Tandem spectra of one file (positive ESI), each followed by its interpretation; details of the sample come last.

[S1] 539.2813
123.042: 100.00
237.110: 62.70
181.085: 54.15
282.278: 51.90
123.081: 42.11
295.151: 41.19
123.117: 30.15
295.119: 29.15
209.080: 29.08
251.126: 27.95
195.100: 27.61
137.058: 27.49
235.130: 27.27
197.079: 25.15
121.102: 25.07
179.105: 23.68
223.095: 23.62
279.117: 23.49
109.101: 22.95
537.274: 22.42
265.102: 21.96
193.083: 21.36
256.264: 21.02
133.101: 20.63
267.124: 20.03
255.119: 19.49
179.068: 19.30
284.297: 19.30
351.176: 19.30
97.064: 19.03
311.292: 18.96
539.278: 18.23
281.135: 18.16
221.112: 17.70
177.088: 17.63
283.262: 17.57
By mass alone: 133.101 C10H13+, 123.117 C9H15+, 121.102 C9H13+, 109.101 C8H13+. Formula: undetermined. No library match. tR 573 s.

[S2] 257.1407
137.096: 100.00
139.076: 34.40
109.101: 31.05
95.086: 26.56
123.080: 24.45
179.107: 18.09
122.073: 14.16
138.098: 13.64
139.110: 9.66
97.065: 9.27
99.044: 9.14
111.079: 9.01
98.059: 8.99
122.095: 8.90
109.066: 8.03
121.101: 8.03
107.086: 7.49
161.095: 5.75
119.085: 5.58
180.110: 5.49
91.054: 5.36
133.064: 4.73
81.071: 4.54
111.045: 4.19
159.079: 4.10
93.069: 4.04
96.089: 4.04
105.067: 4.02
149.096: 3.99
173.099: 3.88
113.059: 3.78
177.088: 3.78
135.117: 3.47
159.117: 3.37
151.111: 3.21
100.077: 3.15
By mass alone: 139.076 C8H11O2+, 109.101 C8H13+, 107.086 C8H11+, 97.065 C6H9O+, 95.086 C7H11+. Formula: undetermined. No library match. tR 657 s.

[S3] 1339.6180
205.071: 100.00 (C8H13O6+)
127.038: 10.41 (C6H7O3+)
353.072: 10.22 (C12H17O12+)
159.030: 9.83
423.363: 9.19 (C30H47O+)
187.061: 8.19 (C8H11O5+)
141.019: 6.88 (C6H5O4+)
206.074: 6.54
177.040: 6.27 (C6H9O6+)
109.030: 5.42
163.060: 5.11 (C6H11O5+)
145.049: 4.87 (C6H9O4+)
335.062: 4.55 (C12H15O11+)
424.368: 3.81
405.360: 3.04
317.049: 2.98
441.379: 2.83
85.029: 2.80
169.049: 2.12
Best ion formula, uncertain: C62H99O31+. tR 297 s.
Structure candidates for C62H98O31 [M+H]+, most likely first: 20% CCC(=O)C1CC(C)C2(CC(=O)C3(C)C4=C(CCC32C)C2(C)CCC(OC3OC(COC5OCC(O)C(O)C5OC5OC(CO)C(O)C(OC6OCC(O)C(O)C6OC6OCC(O)C(O)C6O)C5OC5OC(C)C(O)C(O)C5O)C(O)C(O)C3O)C(C)(CO)C2CC4)O1; 8% CCC(=O)C1CC(C)C2(CC(=O)C3(C)C4=C(CCC32C)C2(C)CCC(OC3OC(COC5OCC(O)C(O)C5OC5OC(CO)C(O)C(OC6OCC(O)C(O)C6OC6OC(CO)C(O)C6O)C5OC5OC(C)C(O)C(O)C5O)C(O)C(O)C3O)C(C)(CO)C2CC4)O1; 3% CCC(=O)C1CC(C)C2(CC3(C)CCC4=C(CCC5C4(C)CCC(OC4OC(COC6OCC(O)C(O)C6OC6OC(CO)C(O)C(OC7OCC(O)C(O)C7OC7OCC(O)C(O)C7O)C6OC6OC(C)C(O)C(O)C6O)C(O)C(O)C4O)C5(C)CO)C3(C)C2=O)O1; 69% something else

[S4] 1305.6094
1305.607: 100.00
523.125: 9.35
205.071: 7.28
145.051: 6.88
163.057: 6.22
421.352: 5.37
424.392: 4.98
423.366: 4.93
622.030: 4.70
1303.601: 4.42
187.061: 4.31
Best ion formula, uncertain: C60H98NaO29+. tR 278 s.

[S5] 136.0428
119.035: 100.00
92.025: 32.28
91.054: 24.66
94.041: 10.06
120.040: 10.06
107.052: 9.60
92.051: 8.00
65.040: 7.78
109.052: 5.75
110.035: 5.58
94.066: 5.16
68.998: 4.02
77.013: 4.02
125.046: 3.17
Formula: undetermined. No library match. tR 20 s.

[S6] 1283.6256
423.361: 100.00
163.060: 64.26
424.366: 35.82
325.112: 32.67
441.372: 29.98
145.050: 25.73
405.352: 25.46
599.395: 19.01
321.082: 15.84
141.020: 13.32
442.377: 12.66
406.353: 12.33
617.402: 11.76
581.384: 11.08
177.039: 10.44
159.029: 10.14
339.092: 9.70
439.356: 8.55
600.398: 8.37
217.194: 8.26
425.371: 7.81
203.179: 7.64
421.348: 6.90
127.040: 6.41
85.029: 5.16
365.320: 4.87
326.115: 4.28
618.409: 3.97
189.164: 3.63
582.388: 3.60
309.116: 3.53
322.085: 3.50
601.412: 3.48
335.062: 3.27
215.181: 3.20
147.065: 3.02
The ion is C60H99O29+. tR 275 s.

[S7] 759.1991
303.050: 100.00 (C15H11O7+)
304.054: 20.03
133.051: 10.27 (C5H9O4+)
87.046: 3.25
97.028: 2.91
85.029: 2.90
115.038: 2.87
[M+H]+ of C32H38O21; a weak lead is O=c1c(OC2OC(CO)C(O)C(O)C2OC2OCC(O)C(O)C2O)c(-c2ccc(O)c(O)c2)oc2cc(OC3OC(CO)C(O)C(O)C3O)cc(O)c12 or something close to it. tR 210 s.
Structure candidates for C32H38O21 [M+H]+, most likely first: 7% O=c1c(OC2OC(CO)C(O)C(O)C2OC2OCC(O)C(OC3OC(CO)C(O)C(O)C3O)C2O)c(-c2ccc(O)c(O)c2)oc2cc(O)cc(O)c12; 4% O=c1c(OC2OC(CO)C(O)C(O)C2OC2OCC(O)C(O)C2O)c(-c2ccc(O)c(O)c2)oc2cc(OC3OC(CO)C(O)C(O)C3O)cc(O)c12; 89% something else

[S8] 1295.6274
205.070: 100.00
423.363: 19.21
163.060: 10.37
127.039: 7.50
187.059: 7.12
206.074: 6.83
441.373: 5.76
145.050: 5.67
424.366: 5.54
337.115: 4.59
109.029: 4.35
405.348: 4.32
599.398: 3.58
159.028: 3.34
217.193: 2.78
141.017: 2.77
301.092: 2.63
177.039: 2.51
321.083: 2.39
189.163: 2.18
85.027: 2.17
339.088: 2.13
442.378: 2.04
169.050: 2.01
The ion is C61H99O29+. tR 305 s.

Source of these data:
Source given for the study: food metagenome
MS platform: maXis
Study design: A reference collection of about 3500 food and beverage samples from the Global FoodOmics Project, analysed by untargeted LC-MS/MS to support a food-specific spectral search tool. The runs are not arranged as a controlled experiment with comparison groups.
Extract: ethanol
Method: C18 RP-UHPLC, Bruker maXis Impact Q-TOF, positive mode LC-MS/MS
Material: food and beverage
Project: Global Foodomics dataset 3500
